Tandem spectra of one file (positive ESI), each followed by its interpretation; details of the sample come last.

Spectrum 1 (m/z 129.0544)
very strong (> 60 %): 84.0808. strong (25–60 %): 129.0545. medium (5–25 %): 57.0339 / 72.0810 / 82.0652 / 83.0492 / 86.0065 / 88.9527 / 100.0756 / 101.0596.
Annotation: Mass differences fit CO to 101.0596, CH2O2 to 83.0492. Small ions: 101.0596 C5H9O2+, 83.0492 C5H7O+, 57.0339 C3H5O+. Formula: undetermined. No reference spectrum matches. Retention time: 442 s.

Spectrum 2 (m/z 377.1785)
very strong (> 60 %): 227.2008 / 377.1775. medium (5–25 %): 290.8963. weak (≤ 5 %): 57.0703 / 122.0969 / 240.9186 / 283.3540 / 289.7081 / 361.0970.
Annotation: Ion formula probably C15H30NaO9+. Another ion of the same compound would help confirm this. Confidence 0.80. Retention time: 442 s.
Peak formulas, by exact mass: 57.0703: C4H9+ | 377.1775: C15H30NaO9+ (precursor)

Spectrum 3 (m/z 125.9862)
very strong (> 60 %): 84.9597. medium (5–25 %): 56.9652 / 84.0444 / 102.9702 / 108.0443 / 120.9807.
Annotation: Reads as calcium adduct ion (CaC3H4NO2+). Confidence 0.65. Retention time: 444 s.

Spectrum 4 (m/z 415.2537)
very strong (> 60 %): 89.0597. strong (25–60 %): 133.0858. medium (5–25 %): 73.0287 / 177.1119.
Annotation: Tentatively Nonaethylene glycol, OCCOCCOCCOCCOCCOCCOCCOCCOCCO (C18H38O10, [M+H]+). Likely class: Organooxygen compounds. Confidence 0.53. Retention time: 446 s.
Chance of each structure for C18H38O10 [M+H]+: Nonaethylene glycol, OCCOCCOCCOCCOCCOCCOCCOCCOCCO, p=0.53 | none of these, p=0.47
Peak formulas, by exact mass: 73.0287: C3H5O2+ | 89.0597: C4H9O2+ | 133.0858: C6H13O3+ | 177.1119: C8H17O4+

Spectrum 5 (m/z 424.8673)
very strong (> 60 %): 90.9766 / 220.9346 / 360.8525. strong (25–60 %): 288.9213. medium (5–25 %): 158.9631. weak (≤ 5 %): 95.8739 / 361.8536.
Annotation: Likely inorganic or metal-containing ion. Confidence 0.80. Retention time: 446 s.

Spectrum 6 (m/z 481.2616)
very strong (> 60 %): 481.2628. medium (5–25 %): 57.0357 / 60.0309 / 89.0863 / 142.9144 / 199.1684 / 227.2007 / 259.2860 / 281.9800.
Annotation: Ion formula probably C20H42NaO11+. Another ion of the same compound would help confirm this. Retention time: 447 s.

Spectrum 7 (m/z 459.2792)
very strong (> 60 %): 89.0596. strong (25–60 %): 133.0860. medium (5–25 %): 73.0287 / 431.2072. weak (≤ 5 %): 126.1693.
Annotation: [M+H]+ of C20H42O11, probably decaethylene glycol, OCCOCCOCCOCCOCCOCCOCCOCCOCCOCCO. Likely class: Organooxygen compounds. Confidence 0.89. Retention time: 447 s.
Chance of each structure for C20H42O11 [M+H]+: decaethylene glycol, OCCOCCOCCOCCOCCOCCOCCOCCOCCOCCO, p=0.89 | none of these, p=0.11
Peak formulas, by exact mass: 73.0287: C3H5O2+ | 89.0596: C4H9O2+ | 133.0860: C6H13O3+

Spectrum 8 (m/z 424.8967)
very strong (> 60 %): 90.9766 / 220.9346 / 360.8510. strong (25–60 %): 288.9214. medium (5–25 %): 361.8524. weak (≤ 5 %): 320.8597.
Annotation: Likely inorganic or metal-containing ion. Confidence 0.80. Retention time: 448 s.

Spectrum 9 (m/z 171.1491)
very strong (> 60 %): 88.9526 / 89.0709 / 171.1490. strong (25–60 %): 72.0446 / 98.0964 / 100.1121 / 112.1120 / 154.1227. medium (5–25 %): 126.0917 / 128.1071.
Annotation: Ion C9H19N2O+, likely [M+H]+ of C9H18N2O; structure open. Confidence 0.89. Retention time: 449 s.
Peak formulas, by exact mass: 72.0446: C3H6NO+ (loss of C6H13N) | 89.0709: C3H9N2O+ (loss of C6H10) | 98.0964: C6H12N+ (loss of C3H7NO) | 100.1121: C6H14N+ (loss of C3H5NO) | 112.1120: C7H14N+ (loss of C2H5NO) | 126.0917: C7H12NO+ (loss of C2H7N) | 128.1071: C7H14NO+ (loss of C2H5N) | 154.1227: C9H16NO+ (loss of NH3) | 171.1490: C9H19N2O+ (precursor)

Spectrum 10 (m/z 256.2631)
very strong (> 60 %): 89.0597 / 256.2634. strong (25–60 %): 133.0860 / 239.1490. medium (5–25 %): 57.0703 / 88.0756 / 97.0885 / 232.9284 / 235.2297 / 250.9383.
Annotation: The ion is C16H34NO+. A better scan would help confirm this. Much of the strong signal is not assigned to this ion. Retention time: 450 s.

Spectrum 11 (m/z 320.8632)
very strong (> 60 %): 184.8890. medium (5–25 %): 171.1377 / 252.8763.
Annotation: Likely inorganic or metal-containing ion. Confidence 0.80. Retention time: 451 s.

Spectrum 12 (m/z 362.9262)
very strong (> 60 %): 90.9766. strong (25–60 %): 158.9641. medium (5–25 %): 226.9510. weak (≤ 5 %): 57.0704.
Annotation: Reads as salt cluster ion (C5H5O10Na6+). Confidence 0.94. Retention time: 451 s.

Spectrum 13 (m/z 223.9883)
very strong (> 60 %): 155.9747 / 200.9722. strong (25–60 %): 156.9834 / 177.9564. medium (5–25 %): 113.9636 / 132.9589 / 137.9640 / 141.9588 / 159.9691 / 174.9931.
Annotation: Likely inorganic or metal-containing ion. Confidence 0.80. Retention time: 453 s.

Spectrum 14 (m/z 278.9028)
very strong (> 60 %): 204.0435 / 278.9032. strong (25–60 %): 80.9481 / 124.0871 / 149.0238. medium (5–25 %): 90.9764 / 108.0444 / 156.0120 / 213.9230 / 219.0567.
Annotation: Likely inorganic or metal-containing ion. A better scan would help confirm this. Confidence 0.77. Retention time: 453 s.

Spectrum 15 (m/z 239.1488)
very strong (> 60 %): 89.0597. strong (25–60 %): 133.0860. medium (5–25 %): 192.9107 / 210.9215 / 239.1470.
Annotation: [M+H]+ of C10H22O6, probably pentaethylene glycol, OCCOCCOCCOCCOCCO. Likely class: Organooxygen compounds. Confidence 0.86. Retention time: 456 s.
Chance of each structure for C10H22O6 [M+H]+: pentaethylene glycol, OCCOCCOCCOCCOCCO, p=0.86 | none of these, p=0.14
Peak formulas, by exact mass: 89.0597: C4H9O2+ (loss of C6H14O4) | 133.0860: C6H13O3+ (loss of C4H10O3) | 239.1470: C10H23O6+ (precursor)

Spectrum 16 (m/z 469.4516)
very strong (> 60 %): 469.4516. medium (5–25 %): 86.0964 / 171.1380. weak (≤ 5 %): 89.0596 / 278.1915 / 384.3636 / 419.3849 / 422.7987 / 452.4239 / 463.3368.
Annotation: Ion formula probably C32H57N2+. Retention time: 456 s.

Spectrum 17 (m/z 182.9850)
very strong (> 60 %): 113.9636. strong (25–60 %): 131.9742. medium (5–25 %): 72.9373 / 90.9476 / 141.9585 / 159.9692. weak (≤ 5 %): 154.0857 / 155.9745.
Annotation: Likely inorganic or metal-containing ion. Confidence 0.80. Retention time: 456 s.

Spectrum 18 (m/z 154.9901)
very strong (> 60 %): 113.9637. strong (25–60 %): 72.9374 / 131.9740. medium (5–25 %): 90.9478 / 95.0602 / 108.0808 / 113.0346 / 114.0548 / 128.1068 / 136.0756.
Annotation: Likely inorganic or metal-containing ion. Confidence 0.80. Retention time: 457 s.

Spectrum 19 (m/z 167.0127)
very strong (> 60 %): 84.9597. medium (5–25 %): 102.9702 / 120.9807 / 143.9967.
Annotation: Likely inorganic or metal-containing ion. Confidence 0.80. Retention time: 457 s.

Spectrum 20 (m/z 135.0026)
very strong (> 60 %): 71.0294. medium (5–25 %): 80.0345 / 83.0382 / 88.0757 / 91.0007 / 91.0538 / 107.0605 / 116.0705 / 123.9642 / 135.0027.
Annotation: Formula: undetermined. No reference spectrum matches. Retention time: 458 s.

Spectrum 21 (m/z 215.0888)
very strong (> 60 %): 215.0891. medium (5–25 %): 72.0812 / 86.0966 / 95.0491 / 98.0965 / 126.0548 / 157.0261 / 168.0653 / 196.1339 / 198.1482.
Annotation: Small ions: 72.0812 C4H10N+. Formula: undetermined. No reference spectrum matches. Retention time: 458 s.

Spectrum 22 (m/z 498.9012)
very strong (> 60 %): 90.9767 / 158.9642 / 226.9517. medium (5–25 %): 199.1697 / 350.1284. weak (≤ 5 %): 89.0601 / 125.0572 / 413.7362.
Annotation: Reads as salt cluster ion (C7H3O10F6Na6+). Confidence 0.96. Retention time: 459 s.

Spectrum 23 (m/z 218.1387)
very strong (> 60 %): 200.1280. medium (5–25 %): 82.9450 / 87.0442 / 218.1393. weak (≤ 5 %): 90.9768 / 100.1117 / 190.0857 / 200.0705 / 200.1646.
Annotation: Ion formula probably C10H20NO4+. Confidence 0.78. Retention time: 459 s.
Peak formulas, by exact mass: 87.0442: C4H7O2+ (loss of C6H13NO2) | 100.1117: C6H14N+ (loss of C4H6O4) | 200.1280: C10H18NO3+ (loss of H2O) | 218.1393: C10H20NO4+ (precursor)

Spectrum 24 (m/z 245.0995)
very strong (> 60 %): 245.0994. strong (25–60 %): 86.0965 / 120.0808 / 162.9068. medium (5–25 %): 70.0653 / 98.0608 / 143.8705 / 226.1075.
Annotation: Small ions: 120.0808 C8H10N+, 86.0965 C5H12N+, 70.0653 C4H8N+. Often a marker: 120.0808 (phenylalanine immonium), 86.0965 (leucine or isoleucine immonium), 70.0653 (proline immonium); isomers are possible. Formula: undetermined. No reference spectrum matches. Retention time: 460 s.

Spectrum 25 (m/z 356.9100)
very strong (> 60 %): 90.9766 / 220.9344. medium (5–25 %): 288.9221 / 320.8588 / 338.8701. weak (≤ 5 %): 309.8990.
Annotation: Likely inorganic or metal-containing ion. Confidence 0.80. Retention time: 461 s.

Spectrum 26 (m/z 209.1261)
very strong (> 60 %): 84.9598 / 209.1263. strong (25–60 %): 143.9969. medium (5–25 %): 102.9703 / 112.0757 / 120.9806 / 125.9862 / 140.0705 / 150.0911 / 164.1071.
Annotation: The ion is C9H18N2NaO2+. Another ion of the same compound would help confirm this. Much of the strong signal is not assigned to this ion. Retention time: 462 s.

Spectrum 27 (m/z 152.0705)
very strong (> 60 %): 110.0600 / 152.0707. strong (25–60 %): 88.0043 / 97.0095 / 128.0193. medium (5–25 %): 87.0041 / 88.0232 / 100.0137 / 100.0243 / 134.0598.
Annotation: Ion C8H10NO2+, likely [M+H]+ of C8H9NO2; structure open. Retention time: 462 s.

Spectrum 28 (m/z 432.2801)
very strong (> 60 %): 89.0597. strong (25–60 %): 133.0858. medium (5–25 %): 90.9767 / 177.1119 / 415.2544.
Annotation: [M+NH4]+ of C18H38O10, probably Nonaethylene glycol, OCCOCCOCCOCCOCCOCCOCCOCCOCCO. Likely class: Organooxygen compounds. Confidence 0.87. Retention time: 462 s.
Chance of each structure for C18H38O10 [M+NH4]+: Nonaethylene glycol, OCCOCCOCCOCCOCCOCCOCCOCCOCCO, p=0.87 | none of these, p=0.13
Peak formulas, by exact mass: 89.0597: C4H9O2+ | 133.0858: C6H13O3+ | 177.1119: C8H17O4+ | 415.2544: C18H39O10+ (loss of NH3)

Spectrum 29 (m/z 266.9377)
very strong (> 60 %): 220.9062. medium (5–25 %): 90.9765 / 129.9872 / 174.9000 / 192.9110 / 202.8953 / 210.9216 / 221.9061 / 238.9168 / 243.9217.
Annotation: Likely inorganic or metal-containing ion. Confidence 0.80. Retention time: 463 s.

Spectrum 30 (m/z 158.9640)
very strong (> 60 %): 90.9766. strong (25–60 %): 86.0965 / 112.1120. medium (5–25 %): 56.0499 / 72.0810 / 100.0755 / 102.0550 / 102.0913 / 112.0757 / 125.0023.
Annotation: Likely inorganic or metal-containing ion. A better scan would help confirm this. Confidence 0.78. Retention time: 463 s.

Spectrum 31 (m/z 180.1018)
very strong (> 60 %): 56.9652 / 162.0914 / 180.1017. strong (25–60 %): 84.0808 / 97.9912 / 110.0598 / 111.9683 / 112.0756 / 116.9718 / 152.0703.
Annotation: Ion C10H14NO2+, likely [M+H]+ of C10H13NO2; structure open. Confidence 0.74. Retention time: 463 s.
Chance of each structure for C10H13NO2 [M+H]+: phenacetin, CCOc1ccc(NC(C)=O)cc1, p=0.21 | none of these, p=0.79
Peak formulas, by exact mass: 84.0808: C5H10N+ (loss of C5H4O2) | 110.0598: C6H8NO+ (loss of C4H6O) | 112.0756: C6H10NO+ (loss of C4H4O) | 152.0703: C8H10NO2+ (loss of C2H4) | 162.0914: C10H12NO+ (loss of H2O) | 180.1017: C10H14NO2+ (precursor)

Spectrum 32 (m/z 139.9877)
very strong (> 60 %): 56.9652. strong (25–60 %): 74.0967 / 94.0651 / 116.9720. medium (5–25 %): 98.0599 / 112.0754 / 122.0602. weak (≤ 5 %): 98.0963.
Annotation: Formula: undetermined. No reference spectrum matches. Retention time: 464 s.

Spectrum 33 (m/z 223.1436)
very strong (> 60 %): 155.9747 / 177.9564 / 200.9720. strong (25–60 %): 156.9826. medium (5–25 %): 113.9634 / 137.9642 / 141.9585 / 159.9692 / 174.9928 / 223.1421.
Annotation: Ion formula probably C12H19N2O2+. The call may need more than this one scan. Much of the strong signal is not assigned to this ion. Retention time: 467 s.

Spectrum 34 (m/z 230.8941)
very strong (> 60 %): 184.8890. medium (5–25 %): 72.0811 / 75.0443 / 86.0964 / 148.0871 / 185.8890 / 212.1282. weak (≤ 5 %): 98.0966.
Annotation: Mass differences fit CH2O2 to 184.8890. Formula: undetermined. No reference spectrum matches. Retention time: 468 s.

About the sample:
Mass spectrometer: Q Exactive
Study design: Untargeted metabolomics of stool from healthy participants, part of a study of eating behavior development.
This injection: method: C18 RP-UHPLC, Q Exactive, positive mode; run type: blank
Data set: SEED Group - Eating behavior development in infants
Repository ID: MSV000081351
